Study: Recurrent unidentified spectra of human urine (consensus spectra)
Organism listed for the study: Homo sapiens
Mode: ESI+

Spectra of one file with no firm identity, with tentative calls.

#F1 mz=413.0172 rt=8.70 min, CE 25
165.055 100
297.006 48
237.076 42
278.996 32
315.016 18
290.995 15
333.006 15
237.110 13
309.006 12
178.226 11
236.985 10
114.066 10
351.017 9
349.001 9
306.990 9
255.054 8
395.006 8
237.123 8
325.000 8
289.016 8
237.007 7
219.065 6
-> Precursor loses C6H8O6 to 236.985. By mass alone: 114.066 C4H8N3O+. Ranked ion formulas (unconfirmed): C10H14N4O10PS+ 0.09.

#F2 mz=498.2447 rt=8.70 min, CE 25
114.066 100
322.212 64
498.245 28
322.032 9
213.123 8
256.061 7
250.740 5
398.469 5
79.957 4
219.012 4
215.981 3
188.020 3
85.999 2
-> Precursor loses C6H8O6 to 322.212. By mass alone: 114.066 C4H8N3O+.

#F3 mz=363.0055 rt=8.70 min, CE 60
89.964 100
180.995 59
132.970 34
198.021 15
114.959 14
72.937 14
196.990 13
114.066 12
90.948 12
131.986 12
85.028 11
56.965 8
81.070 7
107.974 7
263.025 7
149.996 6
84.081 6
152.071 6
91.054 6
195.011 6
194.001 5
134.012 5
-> By mass alone: 152.071 C8H10NO2+, 114.066 C4H8N3O+, 91.054 C7H7+, 85.028 C4H5O2+, 84.081 C5H10N+, 81.070 C6H9+.

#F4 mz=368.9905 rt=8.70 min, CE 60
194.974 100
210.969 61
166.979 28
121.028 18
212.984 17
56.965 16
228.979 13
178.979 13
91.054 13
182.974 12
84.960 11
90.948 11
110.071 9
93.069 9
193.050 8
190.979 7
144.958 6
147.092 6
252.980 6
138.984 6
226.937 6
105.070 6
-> Likely inorganic or metal-containing ion. (p = 0.80)

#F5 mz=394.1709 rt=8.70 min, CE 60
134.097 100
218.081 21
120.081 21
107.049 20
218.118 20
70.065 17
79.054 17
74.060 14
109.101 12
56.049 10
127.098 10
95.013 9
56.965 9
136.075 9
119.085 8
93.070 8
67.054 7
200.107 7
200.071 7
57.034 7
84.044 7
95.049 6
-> Ion formula C16H28NO10+; adduct and structure open. This scan alone may not settle the call. (p = 0.93).
Peak formulas, by exact mass: m/z 57.034 C3H5O+ | m/z 67.054 C5H7+ | m/z 79.054 C6H7+ | m/z 93.070 C7H9+ | m/z 95.013 C5H3O2+ | m/z 95.049 C6H7O+ | m/z 107.049 C7H7O+ | m/z 109.101 C8H13+ | m/z 119.085 C9H11+ | m/z 200.071 C12H10NO2+ | m/z 200.107 C13H14NO+ | m/z 218.118 C13H16NO2+

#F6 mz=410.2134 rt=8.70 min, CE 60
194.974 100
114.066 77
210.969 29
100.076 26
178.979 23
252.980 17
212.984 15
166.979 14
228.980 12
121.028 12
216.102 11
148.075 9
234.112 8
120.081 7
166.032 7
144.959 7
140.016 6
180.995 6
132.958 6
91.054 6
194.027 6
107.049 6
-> By mass alone: 121.028 C7H5O2+, 120.081 C8H10N+, 114.066 C4H8N3O+, 107.049 C7H7O+, 100.076 C5H10NO+, 91.054 C7H7+.

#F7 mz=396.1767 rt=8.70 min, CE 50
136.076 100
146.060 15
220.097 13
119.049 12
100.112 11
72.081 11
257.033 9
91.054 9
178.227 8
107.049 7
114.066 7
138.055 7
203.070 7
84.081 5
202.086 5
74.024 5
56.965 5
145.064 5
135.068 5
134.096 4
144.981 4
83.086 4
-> [M+H]+ of C18H25N3O7; a weak lead is Tyr-Val-Asp, CC(C)C(NC(=O)C(N)Cc1ccc(O)cc1)C(=O)NC(CC(=O)O)C(=O)O or something close to it. (p = 0.51).
Peak formulas, by exact mass: m/z 72.081 C4H10N+ | m/z 74.024 C2H4NO2+ | m/z 84.081 C5H10N+ | m/z 91.054 C7H7+ | m/z 100.112 C6H14N+ | m/z 107.049 C7H7O+ | m/z 114.066 C4H8N3O+ | m/z 119.049 C8H7O+ | m/z 134.096 C9H12N+ | m/z 136.076 C8H10NO+ | m/z 138.055 C7H8NO2+ | m/z 145.064 C10H9O+ | m/z 146.060 C9H8NO+ | m/z 202.086 C12H12NO2+ | m/z 203.070 C12H11O3+ | m/z 220.097 C12H14NO3+

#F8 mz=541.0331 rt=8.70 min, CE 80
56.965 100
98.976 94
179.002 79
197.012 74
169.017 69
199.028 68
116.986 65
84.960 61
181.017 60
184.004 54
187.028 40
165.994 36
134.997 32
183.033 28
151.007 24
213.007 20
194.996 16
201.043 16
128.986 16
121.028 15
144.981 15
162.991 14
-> By mass alone: 121.028 C7H5O2+.

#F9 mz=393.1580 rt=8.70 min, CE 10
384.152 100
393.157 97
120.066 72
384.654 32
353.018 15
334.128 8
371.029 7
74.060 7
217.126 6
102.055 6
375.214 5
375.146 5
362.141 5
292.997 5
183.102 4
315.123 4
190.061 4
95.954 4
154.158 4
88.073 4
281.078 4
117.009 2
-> By mass alone: 120.066 C4H10NO3+, 102.055 C4H8NO2+, 74.060 C3H8NO+.

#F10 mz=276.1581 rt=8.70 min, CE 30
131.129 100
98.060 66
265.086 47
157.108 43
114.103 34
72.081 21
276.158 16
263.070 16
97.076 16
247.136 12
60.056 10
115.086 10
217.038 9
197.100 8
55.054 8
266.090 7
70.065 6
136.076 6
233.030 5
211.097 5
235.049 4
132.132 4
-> By mass alone: 157.108 C6H13N4O+, 136.076 C8H10NO+, 131.129 C5H15N4+, 115.086 C5H11N2O+, 114.103 C5H12N3+, 98.060 C5H8NO+, 97.076 C5H9N2+, 72.081 C4H10N+, 70.065 C4H8N+, 55.054 C4H7+.

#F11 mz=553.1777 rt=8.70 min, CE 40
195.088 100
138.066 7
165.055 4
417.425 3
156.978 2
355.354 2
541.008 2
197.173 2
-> By mass alone: 138.066 C6H8N3O+. Ranked ion formulas (unconfirmed): C23H29N4O12+ 0.09.

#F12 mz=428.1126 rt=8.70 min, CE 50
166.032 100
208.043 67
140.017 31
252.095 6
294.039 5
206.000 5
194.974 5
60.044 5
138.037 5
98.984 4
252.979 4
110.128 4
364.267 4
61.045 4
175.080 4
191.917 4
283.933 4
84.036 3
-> Likely formula C17H21N3O8S ([M+H]+, ion C17H22N3O8S+). This scan alone may not settle the call. (p = 0.90).
Peak formulas, by exact mass: m/z 60.044 C2H6NO+ | m/z 138.037 C7H8NS+ | m/z 140.017 C6H6NOS+ | m/z 166.032 C8H8NOS+ | m/z 208.043 C10H10NO2S+ | m/z 294.039 C8H12N3O7S+
Candidates for C17H21N3O8S [M+H]+, with the chance of each: CC(=O)Nc1ccc(O)c(SCC(NC(=O)CCC(=O)O)C(=O)NCC(=O)O)c1 (in silico) 16% | none of these 84%

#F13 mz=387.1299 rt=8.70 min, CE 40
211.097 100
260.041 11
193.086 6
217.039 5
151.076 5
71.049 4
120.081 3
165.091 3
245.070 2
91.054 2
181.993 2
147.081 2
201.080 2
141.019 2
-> Best ion formula, uncertain: C17H23O10+. This ion alone may not settle the call. (p = 0.55).
Peak formulas, by exact mass: m/z 71.049 C4H7O+ | m/z 151.076 C9H11O2+ | m/z 193.086 C11H13O3+ | m/z 211.097 C11H15O4+

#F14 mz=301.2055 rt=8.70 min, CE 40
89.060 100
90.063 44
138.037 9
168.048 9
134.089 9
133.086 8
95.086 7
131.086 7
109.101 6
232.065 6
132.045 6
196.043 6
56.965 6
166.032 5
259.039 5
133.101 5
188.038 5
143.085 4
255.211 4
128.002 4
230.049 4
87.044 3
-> [M+NH4]+ of C12H26O7, probably Hexaethylene glycol, OCCOCCOCCOCCOCCOCCO. Likely class: Organooxygen compounds. The selected precursor is its M+1 isotope peak. (p = 0.83)

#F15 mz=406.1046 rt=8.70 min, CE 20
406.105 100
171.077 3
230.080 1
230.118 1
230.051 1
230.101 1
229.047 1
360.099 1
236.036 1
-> Precursor loses CH2O2 to 360.099. By mass alone: 171.077 C7H11N2O3+. Ranked ion formulas (unconfirmed): C16H21N3NaO6S+ 0.30.

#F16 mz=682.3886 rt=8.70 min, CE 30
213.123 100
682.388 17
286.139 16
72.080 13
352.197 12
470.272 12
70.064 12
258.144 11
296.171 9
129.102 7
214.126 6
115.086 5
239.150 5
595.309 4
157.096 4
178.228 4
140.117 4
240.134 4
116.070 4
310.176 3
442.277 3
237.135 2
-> Likely formula C30H51N9O9 ([M+H]+, ion C30H52N9O9+). (p = 0.87).
Peak formulas, by exact mass: m/z 70.064 C4H8N+ | m/z 72.080 C4H10N+ | m/z 157.096 C7H13N2O2+ | m/z 213.123 C8H15N5O2+• | m/z 240.134 C11H18N3O3+ | m/z 258.144 C9H18N6O3+• | m/z 286.139 C10H18N6O4+• | m/z 352.197 C15H30NO8+ | m/z 470.272 C20H36N7O6+ | m/z 595.309 C27H43N6O9+ (C3H9N3 lost) | m/z 682.388 precursor

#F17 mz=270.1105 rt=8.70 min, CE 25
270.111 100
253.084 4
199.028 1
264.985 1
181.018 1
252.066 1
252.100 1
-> Precursor loses NH3 to 253.084, H2O to 252.100. Ranked ion formulas (unconfirmed): C9H21NO6P+ 0.74; C14H15F3NO+ 0.12; C14H17NNaO3+ 0.10. If right, neutral C9H20NO6P, [M+H]+. Under C9H21NO6P+: fragments: 253.084 C9H18O6P+, 252.100 C9H19NO5P+.

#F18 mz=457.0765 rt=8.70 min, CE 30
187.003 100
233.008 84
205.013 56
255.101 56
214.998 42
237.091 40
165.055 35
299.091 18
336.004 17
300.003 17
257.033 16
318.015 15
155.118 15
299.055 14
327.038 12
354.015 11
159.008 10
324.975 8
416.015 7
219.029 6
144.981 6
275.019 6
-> Likely metal adduct ion. (p = 0.59)

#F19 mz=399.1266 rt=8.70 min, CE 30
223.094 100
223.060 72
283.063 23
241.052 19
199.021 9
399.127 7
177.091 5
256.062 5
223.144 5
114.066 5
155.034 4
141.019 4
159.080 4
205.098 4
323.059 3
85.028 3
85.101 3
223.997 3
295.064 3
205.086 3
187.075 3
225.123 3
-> Best ion formula, uncertain: C16H24NaO10+. (p = 0.81).
Peak formulas, by exact mass: m/z 141.019 C6H5O4+ | m/z 155.034 C7H7O4+ | m/z 177.091 C11H13O2+ | m/z 199.021 C6H8NaO6+ | m/z 223.060 C11H11O5+ | m/z 223.094 C10H16NaO4+ | m/z 399.127 precursor

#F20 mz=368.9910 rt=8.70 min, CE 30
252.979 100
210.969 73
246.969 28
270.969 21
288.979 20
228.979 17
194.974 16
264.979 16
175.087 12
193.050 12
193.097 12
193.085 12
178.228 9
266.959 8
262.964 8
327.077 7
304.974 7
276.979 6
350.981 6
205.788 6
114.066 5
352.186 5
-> Likely iron adduct ion: FeC13H13O9+. (p = 0.71)

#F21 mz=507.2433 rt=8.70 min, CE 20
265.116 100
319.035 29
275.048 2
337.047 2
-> Best ion formula, uncertain: C22H36N4NaO8+. This scan alone may not settle the call. (p = 0.78).
Peak formulas, by exact mass: m/z 265.116 C11H18N2NaO4+

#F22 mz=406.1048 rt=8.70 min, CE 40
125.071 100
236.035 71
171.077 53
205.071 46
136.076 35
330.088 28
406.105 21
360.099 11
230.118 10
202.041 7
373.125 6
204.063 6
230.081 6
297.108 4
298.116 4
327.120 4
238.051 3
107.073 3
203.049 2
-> Precursor loses CH2O2 to 360.099. Ranked ion formulas (unconfirmed): C16H19F3N3O4S+ 0.82; C16H21N3NaO6S+ 0.17. If right, neutral C16H18F3N3O4S, [M+H]+. Under C16H19F3N3O4S+: fragments: 360.099 C15H17F3N3O2S+, 330.088 C14H15F3N3OS+, 298.116 C14H15F3N3O+, 230.118 C14H16NO2+, 136.076 C8H10NO+, 125.071 C6H9N2O+.
